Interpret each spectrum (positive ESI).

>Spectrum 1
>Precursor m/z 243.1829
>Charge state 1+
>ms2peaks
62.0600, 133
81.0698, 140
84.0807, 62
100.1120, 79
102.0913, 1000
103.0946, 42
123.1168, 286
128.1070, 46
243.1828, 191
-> Small ions: 123.1168 C9H15+, 102.0913 C5H12NO+, 100.1120 C6H14N+, 81.0698 C6H9+, 62.0600 C2H8NO+. Observed at 2.2 min.

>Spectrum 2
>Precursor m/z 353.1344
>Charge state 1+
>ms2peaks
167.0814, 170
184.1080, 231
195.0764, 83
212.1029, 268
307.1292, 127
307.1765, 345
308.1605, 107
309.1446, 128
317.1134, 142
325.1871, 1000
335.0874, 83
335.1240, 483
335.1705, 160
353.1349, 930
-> Mass differences fit H2O to 335.1240, 2 H2O to 317.1134, CO2 to 309.1446, CH2O2 to 307.1292. Best ion formula, uncertain: C16H21N2O7+. This scan alone may not settle the call. Observed at 2.2 min.

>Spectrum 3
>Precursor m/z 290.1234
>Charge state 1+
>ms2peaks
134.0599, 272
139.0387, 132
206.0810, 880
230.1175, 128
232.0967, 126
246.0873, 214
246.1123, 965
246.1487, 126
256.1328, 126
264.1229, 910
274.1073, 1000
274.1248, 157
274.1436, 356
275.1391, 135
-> Ion formula C12H20NO7+; adduct and structure open. This scan alone may not settle the call. Observed at 2.2 min.

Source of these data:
Instrument: Orbitrap Fusion Lumos
Sample: material: algal extract mixed with marine dissolved organic matter; method: positive mode, MS2, Orbitrap Fusion Lumos
Data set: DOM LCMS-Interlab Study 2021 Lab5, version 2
